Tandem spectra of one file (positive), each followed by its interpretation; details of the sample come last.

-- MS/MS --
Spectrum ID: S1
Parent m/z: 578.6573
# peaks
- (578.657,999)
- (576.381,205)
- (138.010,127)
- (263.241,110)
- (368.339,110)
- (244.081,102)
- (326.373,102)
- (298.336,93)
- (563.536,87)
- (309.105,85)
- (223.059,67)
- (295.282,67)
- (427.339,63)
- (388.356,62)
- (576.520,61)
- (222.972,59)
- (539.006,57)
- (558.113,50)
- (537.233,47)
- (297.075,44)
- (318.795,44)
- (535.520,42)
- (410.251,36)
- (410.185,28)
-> Tentative composition C40H84N+. A better scan would help confirm this. RT = 552 s

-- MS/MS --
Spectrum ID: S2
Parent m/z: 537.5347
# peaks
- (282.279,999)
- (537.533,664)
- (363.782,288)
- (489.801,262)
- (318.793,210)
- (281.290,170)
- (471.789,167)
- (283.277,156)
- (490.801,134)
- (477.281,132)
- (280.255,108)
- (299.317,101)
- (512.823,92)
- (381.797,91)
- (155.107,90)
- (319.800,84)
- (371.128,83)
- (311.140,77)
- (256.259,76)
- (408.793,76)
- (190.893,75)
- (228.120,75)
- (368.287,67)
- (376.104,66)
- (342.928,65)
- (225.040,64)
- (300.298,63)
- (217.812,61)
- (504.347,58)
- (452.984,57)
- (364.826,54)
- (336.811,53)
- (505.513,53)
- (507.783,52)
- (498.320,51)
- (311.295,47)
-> Tentative composition C34H69N2O2+. A better scan would help confirm this. RT = 545 s

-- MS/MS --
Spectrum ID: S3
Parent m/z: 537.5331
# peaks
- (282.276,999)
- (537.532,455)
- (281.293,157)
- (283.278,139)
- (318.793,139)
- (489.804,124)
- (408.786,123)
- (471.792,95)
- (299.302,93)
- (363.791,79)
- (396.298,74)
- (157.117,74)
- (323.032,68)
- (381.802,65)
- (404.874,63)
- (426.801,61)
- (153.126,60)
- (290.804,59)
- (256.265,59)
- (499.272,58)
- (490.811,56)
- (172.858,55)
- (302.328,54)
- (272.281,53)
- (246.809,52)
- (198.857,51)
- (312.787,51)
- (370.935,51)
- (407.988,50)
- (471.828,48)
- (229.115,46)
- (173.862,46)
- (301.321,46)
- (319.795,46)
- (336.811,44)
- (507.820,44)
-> Tentative composition C34H69N2O2+. A better scan would help confirm this. RT = 538 s.
Peak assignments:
- 537.532 C34H69N2O2+ (precursor)
- 301.321 C18H41N2O+
- 282.276 C18H36NO+
- 281.293 C18H37N2+
- 256.265 C16H34NO+
- 153.126 C10H17O+
Structure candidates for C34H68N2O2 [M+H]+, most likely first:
- N-[2-(hexadecanoylamino)ethyl]hexadecanamide, CCCCCCCCCCCCCCCC(=O)NCCNC(=O)CCCCCCCCCCCCCCC (0.24)
- none of these (0.76)

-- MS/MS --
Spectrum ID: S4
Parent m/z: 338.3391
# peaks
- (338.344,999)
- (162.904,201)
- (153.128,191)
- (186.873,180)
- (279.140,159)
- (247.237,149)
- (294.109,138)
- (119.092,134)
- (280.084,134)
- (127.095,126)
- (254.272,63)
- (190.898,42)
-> Tentative composition C22H44NO+. A better scan would help confirm this. RT = 540 s

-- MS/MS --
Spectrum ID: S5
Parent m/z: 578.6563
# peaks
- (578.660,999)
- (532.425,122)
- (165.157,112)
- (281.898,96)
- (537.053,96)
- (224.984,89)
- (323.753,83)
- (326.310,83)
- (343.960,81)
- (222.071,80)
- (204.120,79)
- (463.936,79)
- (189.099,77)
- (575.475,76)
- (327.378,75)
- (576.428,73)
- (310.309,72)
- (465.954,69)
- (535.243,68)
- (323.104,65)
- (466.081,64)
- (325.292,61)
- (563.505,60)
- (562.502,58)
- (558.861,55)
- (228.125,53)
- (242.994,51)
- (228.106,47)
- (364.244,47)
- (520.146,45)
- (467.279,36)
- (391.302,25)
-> Tentative composition C40H84N+. A better scan would help confirm this. RT = 562 s

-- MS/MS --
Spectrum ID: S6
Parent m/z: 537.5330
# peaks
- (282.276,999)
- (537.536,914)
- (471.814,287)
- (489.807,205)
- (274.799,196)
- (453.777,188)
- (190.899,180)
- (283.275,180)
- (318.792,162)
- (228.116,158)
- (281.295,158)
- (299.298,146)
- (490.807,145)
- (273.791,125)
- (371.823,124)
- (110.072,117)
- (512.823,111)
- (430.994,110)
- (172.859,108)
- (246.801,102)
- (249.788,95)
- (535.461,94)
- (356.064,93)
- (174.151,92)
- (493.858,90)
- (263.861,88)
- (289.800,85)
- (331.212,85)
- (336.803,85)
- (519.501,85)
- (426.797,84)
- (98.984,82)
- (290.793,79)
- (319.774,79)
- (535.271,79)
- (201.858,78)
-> Tentative composition C34H69N2O2+. A better scan would help confirm this. RT = 542 s

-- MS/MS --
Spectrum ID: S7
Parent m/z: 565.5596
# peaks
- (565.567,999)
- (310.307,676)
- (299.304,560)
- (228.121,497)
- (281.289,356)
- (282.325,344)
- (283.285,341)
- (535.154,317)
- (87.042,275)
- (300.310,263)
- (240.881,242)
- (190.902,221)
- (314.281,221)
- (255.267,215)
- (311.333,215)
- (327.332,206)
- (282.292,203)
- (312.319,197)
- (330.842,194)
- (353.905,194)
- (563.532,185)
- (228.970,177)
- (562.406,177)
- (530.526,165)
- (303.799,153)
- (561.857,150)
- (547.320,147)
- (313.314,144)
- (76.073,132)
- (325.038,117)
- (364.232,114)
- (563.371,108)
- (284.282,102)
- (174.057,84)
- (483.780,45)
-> Possibly a dimer of the ion at 283.285. Losses from the precursor: H2O + NH3 to 530.526. Fragments with one fitting formula: 87.042 C4H7O2+. RT = 541 s

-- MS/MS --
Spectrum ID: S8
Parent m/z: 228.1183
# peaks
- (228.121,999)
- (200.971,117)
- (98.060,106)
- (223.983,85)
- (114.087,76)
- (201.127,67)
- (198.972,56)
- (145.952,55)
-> Tentative composition C9H19NNaO4+. This ion alone may not settle the call. RT = 560 s

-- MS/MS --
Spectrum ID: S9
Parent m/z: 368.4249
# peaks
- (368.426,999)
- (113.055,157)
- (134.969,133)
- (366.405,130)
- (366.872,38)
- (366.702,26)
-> Tentative composition C25H54N+. RT = 540 s

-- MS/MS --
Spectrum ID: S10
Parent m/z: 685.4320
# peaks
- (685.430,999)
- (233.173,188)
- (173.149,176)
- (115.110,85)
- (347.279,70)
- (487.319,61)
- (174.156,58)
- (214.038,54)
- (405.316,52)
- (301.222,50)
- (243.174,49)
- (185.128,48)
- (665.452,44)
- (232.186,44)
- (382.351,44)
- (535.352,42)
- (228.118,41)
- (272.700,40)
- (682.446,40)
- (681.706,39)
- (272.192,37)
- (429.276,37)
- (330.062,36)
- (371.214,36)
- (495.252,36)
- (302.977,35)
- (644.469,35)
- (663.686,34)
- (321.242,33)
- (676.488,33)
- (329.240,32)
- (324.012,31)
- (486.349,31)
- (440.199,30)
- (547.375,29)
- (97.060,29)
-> Ion formula C42H63NaO4P+; adduct and structure open. This ion alone may not settle the call. RT = 568 s

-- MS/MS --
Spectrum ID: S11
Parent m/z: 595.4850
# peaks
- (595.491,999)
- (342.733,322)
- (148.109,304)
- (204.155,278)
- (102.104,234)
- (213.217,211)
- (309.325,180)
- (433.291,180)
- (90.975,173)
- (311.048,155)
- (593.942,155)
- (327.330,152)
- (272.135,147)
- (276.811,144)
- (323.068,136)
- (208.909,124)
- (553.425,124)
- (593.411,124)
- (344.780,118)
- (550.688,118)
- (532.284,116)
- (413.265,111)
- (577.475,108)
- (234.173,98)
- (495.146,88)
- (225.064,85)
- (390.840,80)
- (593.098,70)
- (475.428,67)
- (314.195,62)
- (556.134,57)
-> Losses from the precursor: H2O to 577.475. Fragments with one fitting formula: 102.104 C4H12N3+. RT = 542 s

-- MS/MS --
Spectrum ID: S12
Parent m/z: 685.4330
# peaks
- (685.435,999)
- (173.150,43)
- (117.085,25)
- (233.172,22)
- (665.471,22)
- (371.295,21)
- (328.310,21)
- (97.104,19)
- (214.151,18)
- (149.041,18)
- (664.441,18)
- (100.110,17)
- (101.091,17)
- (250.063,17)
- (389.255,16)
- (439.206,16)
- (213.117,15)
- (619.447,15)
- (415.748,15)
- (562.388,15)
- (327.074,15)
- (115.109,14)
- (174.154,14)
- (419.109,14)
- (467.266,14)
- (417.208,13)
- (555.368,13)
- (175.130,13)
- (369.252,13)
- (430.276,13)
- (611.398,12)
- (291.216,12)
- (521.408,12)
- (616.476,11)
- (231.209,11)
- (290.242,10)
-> Ion formula C42H63NaO4P+; adduct and structure open. This ion alone may not settle the call. RT = 565 s

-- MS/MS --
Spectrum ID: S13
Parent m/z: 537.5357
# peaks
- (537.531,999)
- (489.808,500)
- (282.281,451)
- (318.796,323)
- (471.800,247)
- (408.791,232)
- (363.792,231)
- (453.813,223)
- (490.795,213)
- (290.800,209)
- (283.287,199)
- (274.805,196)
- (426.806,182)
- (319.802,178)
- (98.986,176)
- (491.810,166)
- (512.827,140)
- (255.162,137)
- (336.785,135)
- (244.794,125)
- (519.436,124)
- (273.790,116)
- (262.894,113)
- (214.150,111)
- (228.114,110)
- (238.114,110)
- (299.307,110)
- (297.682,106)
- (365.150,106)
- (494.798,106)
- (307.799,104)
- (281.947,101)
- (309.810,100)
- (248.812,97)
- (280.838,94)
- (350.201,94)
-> Tentative composition C34H69N2O2+. A better scan would help confirm this. Much of the strong signal is not assigned to this ion. RT = 551 s

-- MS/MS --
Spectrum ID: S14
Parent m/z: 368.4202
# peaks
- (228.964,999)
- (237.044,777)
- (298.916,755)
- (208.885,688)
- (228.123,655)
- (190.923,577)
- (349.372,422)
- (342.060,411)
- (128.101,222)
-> Tentative composition C25H54N+. A better scan would help confirm this. RT = 539 s

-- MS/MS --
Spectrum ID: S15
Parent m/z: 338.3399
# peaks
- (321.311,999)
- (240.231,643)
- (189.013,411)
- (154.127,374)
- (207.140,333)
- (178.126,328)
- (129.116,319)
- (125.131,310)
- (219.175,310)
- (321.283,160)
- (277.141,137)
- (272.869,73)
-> Losses from the precursor: NH3 to 321.311. Fragments with one fitting formula: 125.131 C9H17+. RT = 532 s

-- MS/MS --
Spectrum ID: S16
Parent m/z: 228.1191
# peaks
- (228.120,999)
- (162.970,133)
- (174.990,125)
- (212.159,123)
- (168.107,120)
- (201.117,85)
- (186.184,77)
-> Ion formula C9H19NNaO4+; adduct and structure open. This ion alone may not settle the call. RT = 557 s

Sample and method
Species: Homo sapiens
Acquired on: maXis
Preparation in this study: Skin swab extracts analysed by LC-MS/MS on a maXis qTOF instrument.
Material: skin swab extract
Dataset: skin swabs
Repository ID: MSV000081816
